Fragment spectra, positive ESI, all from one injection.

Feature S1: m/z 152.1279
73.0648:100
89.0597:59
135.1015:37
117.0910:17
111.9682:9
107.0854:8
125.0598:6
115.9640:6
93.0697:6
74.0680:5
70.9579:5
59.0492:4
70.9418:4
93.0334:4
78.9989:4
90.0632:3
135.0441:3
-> [M+NH4]+ of C6H14O3; best candidate, uncertain: 2-(2-Ethoxyethoxy)ethanol, CCOCCOCCO. Class: Organooxygen compounds. Observed at 8.7 min.
Fragment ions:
135.1015 C6H15O3+ (NH3 lost)
117.0910 C6H13O2+ (H2O + NH3 lost)
89.0597 C4H9O2+ (C2H9NO lost)
73.0648 C4H9O+ (C2H9NO2 lost)
59.0492 C3H7O+ (C3H11NO2 lost)
Structure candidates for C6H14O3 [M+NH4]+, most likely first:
2-(2-Ethoxyethoxy)ethanol, CCOCCOCCO, p=0.54
something else, p=0.46

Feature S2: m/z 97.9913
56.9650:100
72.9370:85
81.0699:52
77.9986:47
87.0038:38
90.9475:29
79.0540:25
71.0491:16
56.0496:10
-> No formula scored well. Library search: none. Observed at 8.6 min.

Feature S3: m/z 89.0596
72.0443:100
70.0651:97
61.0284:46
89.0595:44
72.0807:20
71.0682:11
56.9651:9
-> Neutral losses: C2H4 to 61.0284. By mass alone: 61.0284 C2H5O2+. No formula scored well. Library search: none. Observed at 8.6 min.

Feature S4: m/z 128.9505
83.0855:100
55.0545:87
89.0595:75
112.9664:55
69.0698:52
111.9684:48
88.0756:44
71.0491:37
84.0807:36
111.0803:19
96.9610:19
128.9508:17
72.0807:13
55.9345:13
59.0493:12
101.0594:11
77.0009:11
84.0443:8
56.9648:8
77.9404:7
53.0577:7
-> No formula scored well. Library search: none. Observed at 8.7 min.

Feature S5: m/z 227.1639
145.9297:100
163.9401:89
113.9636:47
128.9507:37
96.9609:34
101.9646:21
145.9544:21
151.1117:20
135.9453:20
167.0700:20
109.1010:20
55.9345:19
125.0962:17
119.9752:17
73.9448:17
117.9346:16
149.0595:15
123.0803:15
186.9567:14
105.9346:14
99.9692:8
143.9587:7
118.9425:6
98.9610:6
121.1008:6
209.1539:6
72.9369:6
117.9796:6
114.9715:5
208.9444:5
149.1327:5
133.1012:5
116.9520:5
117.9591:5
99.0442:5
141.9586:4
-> Likely inorganic or metal-containing ion. Observed at 8.6 min.

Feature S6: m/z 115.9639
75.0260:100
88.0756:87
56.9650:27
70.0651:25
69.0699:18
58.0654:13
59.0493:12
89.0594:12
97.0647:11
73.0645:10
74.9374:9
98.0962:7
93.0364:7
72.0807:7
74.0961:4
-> No formula scored well. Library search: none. Observed at 8.7 min.

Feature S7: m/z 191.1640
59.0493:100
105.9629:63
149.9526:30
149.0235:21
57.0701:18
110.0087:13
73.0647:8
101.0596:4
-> Likely formula C10H22O3 ([M+H]+, ion C10H23O3+). Some main peaks are unassigned, so the spectrum may be mixed. Observed at 8.7 min.

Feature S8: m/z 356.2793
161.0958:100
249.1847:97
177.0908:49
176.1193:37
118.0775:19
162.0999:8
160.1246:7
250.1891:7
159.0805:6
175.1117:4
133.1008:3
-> [M+NH4]+ of C20H34O4; best candidate, uncertain: 1,4-bis(2-tert-butylperoxypropan-2-yl)benzene, CC(C)(C)OOC(C)(C)c1ccc(C(C)(C)OOC(C)(C)C)cc1. Observed at 8.7 min.
Fragment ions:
177.0908 C11H13O2+
176.1193 C12H16O+•
161.0958 C11H13O+
159.0805 C11H11O+
118.0775 C9H10+•
Structure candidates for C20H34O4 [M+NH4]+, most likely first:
1,4-bis(2-tert-butylperoxypropan-2-yl)benzene, CC(C)(C)OOC(C)(C)c1ccc(C(C)(C)OOC(C)(C)C)cc1, p=0.57
something else, p=0.43

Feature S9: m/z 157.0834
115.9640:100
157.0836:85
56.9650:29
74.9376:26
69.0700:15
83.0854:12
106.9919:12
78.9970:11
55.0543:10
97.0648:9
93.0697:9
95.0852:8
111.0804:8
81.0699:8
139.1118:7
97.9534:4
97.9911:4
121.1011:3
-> Composition C6H14NaO3+; not identified further. Another ion of the same compound would help confirm this. Some main peaks are unassigned, so the spectrum may be mixed. Observed at 8.7 min.

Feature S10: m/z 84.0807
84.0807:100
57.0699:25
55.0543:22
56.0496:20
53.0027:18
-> Likely formula C5H9N ([M+H]+, ion C5H10N+). Observed at 8.6 min.
Fragment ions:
84.0807 C5H10N+ precursor
57.0699 C4H9+ (HCN lost)
56.0496 C3H6N+ (C2H4 lost)
55.0543 C4H7+ (CH3N lost)
Structure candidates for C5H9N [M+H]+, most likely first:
Pentanenitrile, CCCCC#N, p=0.35
2-Methylbutyronitrile, CCC(C)C#N, p=0.20
2-ethyl-2-methylazirine, CCC1(C)C=N1, p=0.08
something else, p=0.37

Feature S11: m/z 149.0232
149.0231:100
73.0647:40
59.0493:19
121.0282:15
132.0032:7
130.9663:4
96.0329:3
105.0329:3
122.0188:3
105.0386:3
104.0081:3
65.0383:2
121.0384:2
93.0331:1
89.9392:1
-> Best ion formula, uncertain: C8H5O3+. May be an in-source fragment. Observed at 8.6 min.

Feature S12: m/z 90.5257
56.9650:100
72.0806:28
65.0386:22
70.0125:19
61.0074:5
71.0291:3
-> No formula scored well. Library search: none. Observed at 8.6 min.

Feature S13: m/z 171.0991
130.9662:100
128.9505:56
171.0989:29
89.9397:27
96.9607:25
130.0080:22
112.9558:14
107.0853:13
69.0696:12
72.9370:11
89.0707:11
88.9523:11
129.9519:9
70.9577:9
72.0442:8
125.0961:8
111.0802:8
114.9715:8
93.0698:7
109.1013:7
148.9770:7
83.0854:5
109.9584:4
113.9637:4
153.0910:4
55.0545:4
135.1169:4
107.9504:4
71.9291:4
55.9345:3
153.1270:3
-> Composition C7H16NaO3+; not identified further. Another ion of the same compound would help confirm this. Some main peaks are unassigned, so the spectrum may be mixed. Observed at 8.7 min.

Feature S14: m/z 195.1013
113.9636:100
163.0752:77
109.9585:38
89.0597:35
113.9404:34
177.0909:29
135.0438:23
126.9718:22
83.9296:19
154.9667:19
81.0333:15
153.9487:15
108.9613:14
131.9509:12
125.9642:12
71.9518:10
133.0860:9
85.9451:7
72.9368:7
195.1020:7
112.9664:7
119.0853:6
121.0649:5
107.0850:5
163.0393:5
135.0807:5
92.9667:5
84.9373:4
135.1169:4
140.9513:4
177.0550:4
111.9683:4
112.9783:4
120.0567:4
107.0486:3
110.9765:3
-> Likely formula C11H14O3 ([M+H]+, ion C11H15O3+). Some main peaks are unassigned, so the spectrum may be mixed. Observed at 8.7 min.

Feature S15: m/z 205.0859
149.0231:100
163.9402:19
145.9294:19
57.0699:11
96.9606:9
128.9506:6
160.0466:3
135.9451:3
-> Tentatively Monobutyl phthalate, CCCCOC(=O)c1ccccc1C(=O)O or a related isomer (C12H14O4, [M+H-H2O]+). Observed at 8.7 min.
Fragment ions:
149.0231 C8H5O3+ (C4H8 lost)
57.0699 C4H9+
Structure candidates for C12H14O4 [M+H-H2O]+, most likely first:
Monobutyl phthalate, CCCCOC(=O)c1ccccc1C(=O)O, p=0.27
something else, p=0.73

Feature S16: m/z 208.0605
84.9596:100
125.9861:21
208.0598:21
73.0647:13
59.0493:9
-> Composition C10H10NO4+; not identified further. May be an in-source fragment. Some main peaks are unassigned, so the spectrum may be mixed. Observed at 8.6 min.

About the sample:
Organisms in the study include: Aspergillaceae sp., Meruliaceae sp.
MS platform: Q Exactive Plus
Sample metadata: material: surface swab of wetted wood coupon (microbial growth); extract: ethanol swab extract; method: reverse phase LC-MS/MS, Q Exactive Plus
Data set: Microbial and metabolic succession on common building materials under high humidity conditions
